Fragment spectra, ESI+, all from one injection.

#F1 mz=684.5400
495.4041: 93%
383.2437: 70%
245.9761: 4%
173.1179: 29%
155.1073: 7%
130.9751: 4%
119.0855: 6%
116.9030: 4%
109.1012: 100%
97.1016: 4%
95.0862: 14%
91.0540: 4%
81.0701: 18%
Tentative composition C39H74NO8+. Observed at 6.5 min.
Peaks:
  81.0701 = C6H9+
  91.0540 = C7H7+
  95.0862 = C7H11+
  97.1016 = C7H13+
  109.1012 = C8H13+
  119.0855 = C9H11+
  155.1073 = C9H15O2+
  173.1179 = C9H17O3+
  383.2437 = C21H35O6+
  495.4041 = C30H55O5+

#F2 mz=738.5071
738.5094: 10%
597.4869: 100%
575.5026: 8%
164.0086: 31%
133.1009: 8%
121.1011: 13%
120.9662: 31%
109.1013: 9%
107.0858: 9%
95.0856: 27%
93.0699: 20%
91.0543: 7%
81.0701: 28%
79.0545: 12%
Likely the lipid PE 34:2 (C39H74NO8P, [M+Na]+). Another ion of the same compound would help confirm this. Observed at 7.7 min.
Peaks:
  79.0545 = C6H7+
  81.0701 = C6H9+
  91.0543 = C7H7+
  93.0699 = C7H9+
  95.0856 = C7H11+
  107.0858 = C8H11+
  109.1013 = C8H13+
  121.1011 = C9H13+
  133.1009 = C10H13+
  164.0086 = C2H8NNaO4P+
  738.5094 = C39H74NNaO8P+ (precursor)

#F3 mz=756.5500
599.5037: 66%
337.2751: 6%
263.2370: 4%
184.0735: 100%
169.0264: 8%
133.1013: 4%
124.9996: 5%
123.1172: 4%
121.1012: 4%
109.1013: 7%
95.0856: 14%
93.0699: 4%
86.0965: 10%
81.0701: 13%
[M+H]+ of C42H78NO8P; a weak lead is PE-NMe(16:1(9Z)/20:2(11Z,14Z)), CCCCCC=CCC=CCCCCCCCCCC(=O)OC(COC(=O)CCCCCCCC=CCCCCCC)COP(=O)(O)OCCNC or something close to it. Observed at 5.7 min.
Peaks:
  81.0701 = C6H9+
  86.0965 = C5H12N+
  93.0699 = C7H9+
  95.0856 = C7H11+
  109.1013 = C8H13+
  123.1172 = C9H15+
  124.9996 = C2H6O4P+
  169.0264 = C4H10O5P+
  184.0735 = C5H15NO4P+
  337.2751 = C21H37O3+
  599.5037 = C39H67O4+

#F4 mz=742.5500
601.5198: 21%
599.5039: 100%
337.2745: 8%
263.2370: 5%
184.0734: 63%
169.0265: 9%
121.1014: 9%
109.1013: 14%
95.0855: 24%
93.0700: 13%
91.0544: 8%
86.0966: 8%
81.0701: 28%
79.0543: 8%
Low-mass fragments fit 121.1014 C9H13+, 109.1013 C8H13+, 95.0855 C7H11+, 93.0700 C7H9+, 91.0544 C7H7+, 86.0966 C5H12N+, 81.0701 C6H9+, 79.0543 C6H7+. No confident formula. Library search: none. Observed at 5.6 min.

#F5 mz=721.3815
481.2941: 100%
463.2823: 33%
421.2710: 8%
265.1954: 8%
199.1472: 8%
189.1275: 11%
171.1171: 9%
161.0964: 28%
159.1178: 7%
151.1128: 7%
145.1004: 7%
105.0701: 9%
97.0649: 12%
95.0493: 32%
Likely Cucurbitacin B 2-O-beta-D-glucoside, CC(=O)OC(C)(C)C=CC(=O)C(C)(O)C1C(O)CC2(C)C3CC=C4C(CC(OC5OC(CO)C(O)C(O)C5O)C(=O)C4(C)C)C3(C)C(=O)CC12C or a close isomer (C38H56O13, [M+H]+). Likely class: Steroids and steroid derivatives. Observed at 3.7 min.
Ranked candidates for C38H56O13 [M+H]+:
  Cucurbitacin B 2-O-beta-D-glucoside, CC(=O)OC(C)(C)C=CC(=O)C(C)(O)C1C(O)CC2(C)C3CC=C4C(CC(OC5OC(CO)C(O)C(O)C5O)C(=O)C4(C)C)C3(C)C(=O)CC12C, p=0.15
  none of these, p=0.85
Peaks:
  95.0493 = C6H7O+
  97.0649 = C6H9O+
  105.0701 = C8H9+
  145.1004 = C11H13+
  151.1128 = C10H15O+
  159.1178 = C12H15+
  161.0964 = C11H13O+
  171.1171 = C13H15+
  189.1275 = C13H17O+
  265.1954 = C20H25+
  481.2941 = C30H41O5+

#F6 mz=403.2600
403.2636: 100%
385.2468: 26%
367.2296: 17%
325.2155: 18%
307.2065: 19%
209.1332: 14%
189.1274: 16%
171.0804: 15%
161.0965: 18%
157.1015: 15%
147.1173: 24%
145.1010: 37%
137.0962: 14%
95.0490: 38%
Low-mass fragments fit 157.1015 C12H13+, 147.1173 C11H15+, 145.1010 C11H13+, 137.0962 C9H13O+, 95.0490 C6H7O+. No confident formula. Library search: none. Observed at 3.7 min.

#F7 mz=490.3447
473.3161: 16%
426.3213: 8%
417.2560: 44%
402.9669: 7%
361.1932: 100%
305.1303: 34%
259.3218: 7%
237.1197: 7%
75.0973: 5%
Tentative composition C29H49NO3P+. Observed at 6.0 min.
Ranked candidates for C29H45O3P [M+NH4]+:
  bis(2,4-ditert-butylphenyl) methyl phosphite, COP(Oc1ccc(C(C)(C)C)cc1C(C)(C)C)Oc1ccc(C(C)(C)C)cc1C(C)(C)C, p=0.30
  CC(C)(C)c1ccc(OP(C)(=O)Oc2ccc(C(C)(C)C)cc2C(C)(C)C)c(C(C)(C)C)c1, p=0.11
  none of these, p=0.59
Peaks:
  305.1303 = C17H22O3P+
  361.1932 = C21H30O3P+
  417.2560 = C25H38O3P+ (C4H11N lost)

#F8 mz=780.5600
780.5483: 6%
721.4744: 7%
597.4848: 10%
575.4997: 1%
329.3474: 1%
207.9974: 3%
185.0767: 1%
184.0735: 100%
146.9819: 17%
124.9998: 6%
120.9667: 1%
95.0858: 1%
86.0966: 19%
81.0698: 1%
Likely the lipid PC 36:5 (C44H78NO8P, [M+H]+). Observed at 7.7 min.
Peaks:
  86.0966 = C5H12N+
  124.9998 = C2H6O4P+
  184.0735 = C5H15NO4P+
  597.4848 = C32H70O7P+
  780.5483 = C44H79NO8P+ (precursor)

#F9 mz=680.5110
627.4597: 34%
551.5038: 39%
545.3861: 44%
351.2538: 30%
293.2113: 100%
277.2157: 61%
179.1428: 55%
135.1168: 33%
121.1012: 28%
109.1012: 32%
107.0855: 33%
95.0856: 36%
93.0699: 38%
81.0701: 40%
Candidate ion formulas, none certain: C39H70NO8+ (score 0.80, explains 90%). Top candidate: [M+H]+ of C39H69NO8. If C39H70NO8+: assigned ions: 551.5038 C35H67O4+, 351.2538 C21H35O4+, 293.2113 C18H29O3+, 277.2157 C18H29O2+, 179.1428 C12H19O+, 135.1168 C10H15+, 121.1012 C9H13+, 109.1012 C8H13+, 107.0855 C8H11+, 95.0856 C7H11+, 93.0699 C7H9+, 81.0701 C6H9+. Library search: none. Observed at 5.7 min.

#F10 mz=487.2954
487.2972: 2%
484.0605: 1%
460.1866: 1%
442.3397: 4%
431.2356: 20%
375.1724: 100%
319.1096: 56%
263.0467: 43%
[M+H]+ of C29H43O4P; best candidate, uncertain: CC(C)(C)c1cc2c(c(C(C)(C)C)c1)OP(=O)(O)Oc1c(cc(C(C)(C)C)cc1C(C)(C)C)C2. Observed at 5.5 min.
Ranked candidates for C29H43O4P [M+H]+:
  CC(C)(C)c1cc2c(c(C(C)(C)C)c1)OP(=O)(O)Oc1c(cc(C(C)(C)C)cc1C(C)(C)C)C2, p=0.54
  CC(C)(C)c1ccc2c(C(C)(C)C)c1Cc1c(C(C)(C)C)ccc(c1C(C)(C)C)OP(=O)(O)O2, p=0.04
  COP1(=O)Oc2c(cc(C(C)(C)C)cc2C(C)(C)C)-c2cc(C(C)(C)C)cc(C(C)(C)C)c2O1, p=0.04
  CC(C)(C)c1cc2c(c(C(C)(C)C)c1)Cc1c(cc(C(C)(C)C)cc1C(C)(C)C)OP(=O)(O)O2, p=0.04
  none of these, p=0.34
Peaks:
  263.0467 = C13H12O4P+
  319.1096 = C17H20O4P+
  375.1724 = C21H28O4P+
  431.2356 = C25H36O4P+ (C4H8 lost)
  487.2972 = C29H44O4P+ (precursor)

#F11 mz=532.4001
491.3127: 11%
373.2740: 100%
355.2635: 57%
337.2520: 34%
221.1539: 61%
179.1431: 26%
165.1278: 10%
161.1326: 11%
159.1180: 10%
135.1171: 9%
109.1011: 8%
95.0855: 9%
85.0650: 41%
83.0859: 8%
Tentative composition C32H54NO5+. Observed at 5.2 min.
Peaks:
  83.0859 = C6H11+
  85.0650 = C5H9O+
  95.0855 = C7H11+
  109.1011 = C8H13+
  135.1171 = C10H15+
  161.1326 = C12H17+
  165.1278 = C11H17O+
  179.1431 = C12H19O+
  221.1539 = C14H21O2+
  355.2635 = C24H35O2+
  373.2740 = C24H37O3+

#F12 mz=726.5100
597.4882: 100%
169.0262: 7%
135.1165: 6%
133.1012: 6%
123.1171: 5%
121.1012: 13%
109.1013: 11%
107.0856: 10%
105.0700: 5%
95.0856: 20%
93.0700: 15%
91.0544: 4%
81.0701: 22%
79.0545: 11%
[M+NH4]+ of C40H69O8P; a weak lead is CCC=CCC=CCC=CCCCCCCCC(=O)OC(COC(=O)CCCCCCCC=CCC=CCCCCC)COP(=O)(O)OC or something close to it. Observed at 7.6 min.
Ranked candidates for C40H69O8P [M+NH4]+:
  CCC=CCC=CCC=CCCCCCCCC(=O)OC(COC(=O)CCCCCCCC=CCC=CCCCCC)COP(=O)(O)OC, p=0.66
  CCC=CCC=CCC=CCCCCCCCCCC(=O)OC(COC(=O)CCCCCCCC=CCC=CCCC)COP(=O)(O)OC, p=0.04
  none of these, p=0.30
Peaks:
  79.0545 = C6H7+
  81.0701 = C6H9+
  91.0544 = C7H7+
  93.0700 = C7H9+
  95.0856 = C7H11+
  105.0700 = C8H9+
  107.0856 = C8H11+
  109.1013 = C8H13+
  121.1012 = C9H13+
  123.1171 = C9H15+
  133.1012 = C10H13+
  135.1165 = C10H15+
  169.0262 = C4H10O5P+

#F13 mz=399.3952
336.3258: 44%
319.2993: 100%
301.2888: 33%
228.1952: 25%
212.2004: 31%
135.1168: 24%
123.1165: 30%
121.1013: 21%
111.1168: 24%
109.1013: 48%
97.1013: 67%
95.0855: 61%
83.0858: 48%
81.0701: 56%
Low-mass fragments fit 135.1168 C10H15+, 123.1165 C9H15+, 121.1013 C9H13+, 111.1168 C8H15+, 109.1013 C8H13+, 97.1013 C7H13+, 95.0855 C7H11+, 83.0858 C6H11+, 81.0701 C6H9+. Candidate ion formulas, none certain: C24H51N2O2+ (score 0.49, explains 86%). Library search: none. Observed at 5.7 min.

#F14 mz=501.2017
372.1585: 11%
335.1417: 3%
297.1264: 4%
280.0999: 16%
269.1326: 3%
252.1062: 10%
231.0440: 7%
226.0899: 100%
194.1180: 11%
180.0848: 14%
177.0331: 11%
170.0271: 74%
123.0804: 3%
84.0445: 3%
Likely formula C21H32N4O8S ([M+H]+, ion C21H33N4O8S+). Observed at 2.8 min.
Peaks:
  170.0271 = C7H8NO2S+
  180.0848 = C10H14NS+
  194.1180 = C11H16NO2+
  226.0899 = C11H16NO2S+
  252.1062 = C13H18NO2S+
  280.0999 = C14H18NO3S+
  297.1264 = C14H21N2O3S+
  372.1585 = C16H26N3O5S+

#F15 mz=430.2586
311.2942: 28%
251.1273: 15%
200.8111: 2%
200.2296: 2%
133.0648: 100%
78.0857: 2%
Candidate ion formulas, none certain: C25H36NO5+ (score 0.26, explains 59%). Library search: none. Observed at 5.2 min.

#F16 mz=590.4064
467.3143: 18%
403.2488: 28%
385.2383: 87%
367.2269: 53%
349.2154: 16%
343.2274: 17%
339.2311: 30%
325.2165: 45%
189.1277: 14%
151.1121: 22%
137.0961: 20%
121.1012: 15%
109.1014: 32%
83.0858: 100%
Tentative composition C34H56NO7+. Observed at 4.6 min.
Peaks:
  83.0858 = C6H11+
  109.1014 = C8H13+
  121.1012 = C9H13+
  137.0961 = C9H13O+
  151.1121 = C10H15O+
  189.1277 = C13H17O+
  325.2165 = C22H29O2+
  339.2311 = C23H31O2+
  343.2274 = C22H31O3+
  385.2383 = C24H33O4+
  403.2488 = C24H35O5+

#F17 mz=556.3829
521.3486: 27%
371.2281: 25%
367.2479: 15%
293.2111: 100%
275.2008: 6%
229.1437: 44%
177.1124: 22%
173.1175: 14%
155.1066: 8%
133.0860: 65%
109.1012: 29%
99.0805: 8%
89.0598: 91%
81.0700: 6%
Low-mass fragments fit 173.1175 C9H17O3+, 155.1066 C9H15O2+, 133.0860 C6H13O3+, 109.1012 C8H13+, 99.0805 C6H11O+, 89.0598 C4H9O2+, 81.0700 C6H9+. Often a marker: 133.0860 (polyethylene glycol unit), 89.0598 (polyethylene glycol unit); isomers are possible. Candidate ion formulas, none certain: C30H54NO8+ (score 0.24, explains 94%). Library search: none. Observed at 5.4 min.

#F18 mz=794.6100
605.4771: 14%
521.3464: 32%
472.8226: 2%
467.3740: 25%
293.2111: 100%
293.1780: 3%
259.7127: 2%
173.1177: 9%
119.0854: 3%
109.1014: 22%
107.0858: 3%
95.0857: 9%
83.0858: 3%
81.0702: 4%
Low-mass fragments fit 173.1177 C9H17O3+, 109.1014 C8H13+, 95.0857 C7H11+. No confident formula. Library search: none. Observed at 6.7 min.

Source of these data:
Organism: Cucumis melo
Instrument: Q Exactive
Time: 5 days
Treatment: Pseudomonas 1606 plus Bacillus 3610
Material: root, middle section
Project: bacterized roots
Repository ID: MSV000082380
